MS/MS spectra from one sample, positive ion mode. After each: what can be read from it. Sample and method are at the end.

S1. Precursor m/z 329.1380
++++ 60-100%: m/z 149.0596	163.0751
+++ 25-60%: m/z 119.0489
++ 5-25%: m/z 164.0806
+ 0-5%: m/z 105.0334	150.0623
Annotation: [M+H]+ of C19H20O5; best candidate, uncertain: 2-(2-benzoyloxyethoxy)ethyl 4-methylbenzoate, Cc1ccc(C(=O)OCCOCCOC(=O)c2ccccc2)cc1. Class: Benzene and substituted derivatives. RT = 5.6 min.
Chance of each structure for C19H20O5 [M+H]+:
2-(2-benzoyloxyethoxy)ethyl 4-methylbenzoate, Cc1ccc(C(=O)OCCOCCOC(=O)c2ccccc2)cc1 (61%)
not listed (39%)

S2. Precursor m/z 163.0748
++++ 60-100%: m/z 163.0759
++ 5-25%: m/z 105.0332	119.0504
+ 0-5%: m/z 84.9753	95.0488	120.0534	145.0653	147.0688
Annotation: Likely formula C10H10O2 ([M+H]+, ion C10H11O2+). A better scan would help confirm this. RT = 5.6 min.
Chance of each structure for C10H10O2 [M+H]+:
Benzoylacetone, CC(=O)CC(=O)c1ccccc1 (24%)
Allyl benzoate, C=CCOC(=O)c1ccccc1 (13%)
2-(1,3-dihydro-2-benzofuran-1-yl)acetaldehyde, O=CCC1OCc2ccccc21 (7%)
not listed (56%)

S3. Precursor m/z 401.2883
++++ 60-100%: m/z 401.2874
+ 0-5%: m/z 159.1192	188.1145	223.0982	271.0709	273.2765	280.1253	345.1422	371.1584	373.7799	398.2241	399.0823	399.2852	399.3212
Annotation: No confident match or formula. RT = 5.6 min

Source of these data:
Organism: Homo sapiens
Acquired on: maXis
Material: feces
Dataset: Danone fermentation study
Accession: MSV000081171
